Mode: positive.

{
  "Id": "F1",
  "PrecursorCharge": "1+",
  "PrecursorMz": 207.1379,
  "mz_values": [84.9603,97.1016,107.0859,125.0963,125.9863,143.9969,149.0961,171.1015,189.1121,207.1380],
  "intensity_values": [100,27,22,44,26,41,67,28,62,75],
  "annotation": ["","C7H13+","C8H11+","C8H13O+","","","C10H13O+","","","C13H19O2+ (precursor)"]
}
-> C13H19O2+; most likely C13H18O2 as [M+H]+. No structure assigned. (p = 0.74). Retention 3.0 min.
Chance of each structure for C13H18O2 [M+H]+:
  CC1=CCC2(O1)C(C)=CC(=O)CC2(C)C, p=13%
  3,5,5-trimethyl-4-[(E)-3-oxobut-1-enyl]cyclohex-2-en-1-one, CC(=O)C=CC1C(C)=CC(=O)CC1(C)C, p=6%
  4-Oxo-b-ionone, CC(=O)C=CC1=C(C)C(=O)CCC1(C)C, p=4%
  6-Methyl-6-(5-methyl-2-furanyl)-3-hepten-2-one, CC(=O)C=CCC(C)(C)c1ccc(C)o1, p=4%
  not listed, p=73%

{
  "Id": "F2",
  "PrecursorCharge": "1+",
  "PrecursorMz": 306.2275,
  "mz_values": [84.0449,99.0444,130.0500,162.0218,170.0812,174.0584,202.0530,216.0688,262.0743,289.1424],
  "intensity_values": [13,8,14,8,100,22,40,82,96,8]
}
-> Ion formula probably C15H32NO5+. A better scan would help confirm this. Some main peaks are unassigned, so the spectrum may be mixed. Retention 3.0 min.

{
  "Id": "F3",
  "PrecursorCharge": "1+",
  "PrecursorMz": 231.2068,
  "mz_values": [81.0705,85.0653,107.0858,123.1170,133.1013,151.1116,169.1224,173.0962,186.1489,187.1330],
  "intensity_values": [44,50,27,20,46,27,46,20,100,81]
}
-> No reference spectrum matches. Formula: undetermined. Neutral losses: C2H7N to 186.1489. Small ions: 123.1170 C9H15+, 85.0653 C5H9O+. Retention 3.0 min.

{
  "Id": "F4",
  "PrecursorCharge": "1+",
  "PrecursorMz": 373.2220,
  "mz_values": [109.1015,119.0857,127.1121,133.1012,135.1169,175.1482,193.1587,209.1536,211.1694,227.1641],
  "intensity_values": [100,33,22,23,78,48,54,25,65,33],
  "annotation": ["C8H13+","C9H11+","C8H15O+","C10H13+","C10H15+","C13H19+","C13H21O+","C13H21O2+","C13H23O2+","C13H23O3+"]
}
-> C19H33O7+; most likely C19H32O7 as [M+H]+. No structure assigned. Likely class: Fatty Acyls. (p = 0.94). Retention 3.0 min.
Chance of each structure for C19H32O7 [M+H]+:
  CC1=CC(=O)CC(C)(C)C1CCC(C)OC1OC(CO)C(O)C(O)C1O, p=12%
  not listed, p=88%

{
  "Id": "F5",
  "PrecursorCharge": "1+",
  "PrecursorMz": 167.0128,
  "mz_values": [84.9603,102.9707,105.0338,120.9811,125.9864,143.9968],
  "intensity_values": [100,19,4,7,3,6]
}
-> Likely inorganic or metal-containing ion. (p = 0.80). Retention 3.0 min.

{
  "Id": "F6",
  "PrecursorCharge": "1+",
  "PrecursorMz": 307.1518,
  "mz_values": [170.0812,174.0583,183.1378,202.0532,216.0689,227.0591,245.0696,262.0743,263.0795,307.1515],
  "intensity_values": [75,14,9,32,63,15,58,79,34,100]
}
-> Ion formula probably C15H24NaO5+. A better scan would help confirm this. Some main peaks are unassigned, so the spectrum may be mixed. Retention 3.0 min.

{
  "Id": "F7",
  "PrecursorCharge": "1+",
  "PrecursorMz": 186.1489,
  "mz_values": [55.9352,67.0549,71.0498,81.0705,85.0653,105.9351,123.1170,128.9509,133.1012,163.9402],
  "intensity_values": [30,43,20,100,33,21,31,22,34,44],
  "annotation": ["","C5H7+","C4H7O+","C6H9+","C5H9O+","","C9H15+","","C10H13+",""]
}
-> C10H20NO2+; most likely C10H16O2 as [M+NH4]+. No structure assigned. (p = 0.79). Retention 3.0 min.

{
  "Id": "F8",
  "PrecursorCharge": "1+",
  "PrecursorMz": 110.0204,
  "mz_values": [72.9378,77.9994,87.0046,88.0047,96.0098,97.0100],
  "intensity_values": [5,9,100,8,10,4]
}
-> Likely magnesium adduct ion: MgC2H4N3O+. A better scan would help confirm this. (p = 0.89). Retention 3.0 min.

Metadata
Species: Homo sapiens
Instrument: Q Exactive
Study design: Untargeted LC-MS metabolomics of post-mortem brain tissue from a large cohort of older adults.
Sample: material: brain tissue
Project: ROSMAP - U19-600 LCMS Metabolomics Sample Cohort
